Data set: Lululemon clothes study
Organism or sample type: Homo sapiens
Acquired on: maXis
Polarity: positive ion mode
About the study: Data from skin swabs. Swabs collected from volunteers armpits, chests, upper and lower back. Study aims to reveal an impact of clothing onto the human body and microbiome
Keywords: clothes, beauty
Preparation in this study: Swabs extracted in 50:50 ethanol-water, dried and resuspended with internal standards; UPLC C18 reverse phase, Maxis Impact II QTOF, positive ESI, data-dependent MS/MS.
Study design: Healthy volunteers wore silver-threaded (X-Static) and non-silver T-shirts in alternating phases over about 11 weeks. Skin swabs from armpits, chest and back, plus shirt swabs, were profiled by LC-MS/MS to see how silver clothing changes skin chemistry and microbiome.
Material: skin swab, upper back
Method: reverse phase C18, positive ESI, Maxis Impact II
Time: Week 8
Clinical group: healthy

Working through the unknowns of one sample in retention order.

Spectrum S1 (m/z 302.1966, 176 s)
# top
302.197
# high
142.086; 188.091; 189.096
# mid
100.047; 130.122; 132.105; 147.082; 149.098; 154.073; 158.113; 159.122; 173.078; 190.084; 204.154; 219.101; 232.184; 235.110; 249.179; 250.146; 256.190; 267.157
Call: Best ion formula, uncertain: C15H28NO5+. This scan alone may not settle the call. Some main peaks are unassigned, so the spectrum may be mixed.

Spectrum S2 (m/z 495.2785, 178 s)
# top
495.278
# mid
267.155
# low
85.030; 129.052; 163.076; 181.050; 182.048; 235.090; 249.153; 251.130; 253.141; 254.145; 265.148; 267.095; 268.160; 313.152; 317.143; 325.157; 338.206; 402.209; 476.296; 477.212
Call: Tentatively COCCOCCOCCOCCOCCOCCOCCOCCOCCOCCO (C21H44O11, [M+Na]+). Another ion of the same compound would help confirm this.
Fragment ions: 85.030: C4H5O2+; 129.052: C4H10NaO3+; 163.076: C10H11O2+; 181.050: C9H9O4+; 251.130: C14H19O4+; 313.152: C12H25O9+; 317.143: C11H25O10+; 495.278: C21H44NaO11+ (precursor)

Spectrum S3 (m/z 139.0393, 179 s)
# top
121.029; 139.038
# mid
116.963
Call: Likely formula C7H6O3 ([M+H]+, ion C7H7O3+).
Chance of each structure for C7H6O3 [M+H]+: 0.14 Salicylic acid, O=C(O)c1ccccc1O; 0.04 2H-cyclopenta[b]furan-2,5-diol, OC1=CC2=CC(O)OC2=C1; 0.82 not listed
Fragment ions: 121.029: C7H5O2+; 139.038: C7H7O3+ (precursor)

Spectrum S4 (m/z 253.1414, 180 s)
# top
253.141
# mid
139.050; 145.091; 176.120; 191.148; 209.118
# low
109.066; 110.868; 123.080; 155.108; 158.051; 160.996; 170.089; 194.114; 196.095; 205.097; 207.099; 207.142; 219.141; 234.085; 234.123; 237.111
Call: Best ion formula, uncertain: C12H22NaO4+. This scan alone may not settle the call.

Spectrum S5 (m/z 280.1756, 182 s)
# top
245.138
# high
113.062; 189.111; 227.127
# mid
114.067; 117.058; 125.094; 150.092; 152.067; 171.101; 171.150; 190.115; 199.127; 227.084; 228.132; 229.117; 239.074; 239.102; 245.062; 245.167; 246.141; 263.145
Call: Best ion formula, uncertain: C12H26NO6+. This scan alone may not settle the call.

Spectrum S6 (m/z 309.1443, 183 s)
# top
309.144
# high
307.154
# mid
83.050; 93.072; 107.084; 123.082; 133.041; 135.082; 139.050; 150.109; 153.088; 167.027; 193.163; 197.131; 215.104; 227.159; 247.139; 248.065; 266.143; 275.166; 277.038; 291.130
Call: Best ion formula, uncertain: C15H21N2O5+. This scan alone may not settle the call.

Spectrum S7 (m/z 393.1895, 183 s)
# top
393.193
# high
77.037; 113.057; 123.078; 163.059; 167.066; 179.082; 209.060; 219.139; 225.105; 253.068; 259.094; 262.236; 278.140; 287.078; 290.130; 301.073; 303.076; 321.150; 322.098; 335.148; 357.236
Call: Best ion formula, uncertain: C19H30NaO7+. Another ion of the same compound would help confirm this.

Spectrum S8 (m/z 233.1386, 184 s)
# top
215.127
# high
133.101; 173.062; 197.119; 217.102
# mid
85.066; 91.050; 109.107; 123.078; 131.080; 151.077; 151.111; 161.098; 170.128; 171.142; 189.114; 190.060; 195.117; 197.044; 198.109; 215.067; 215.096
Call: Best ion formula, uncertain: C11H21O5+. Some main peaks are unassigned, so the spectrum may be mixed.
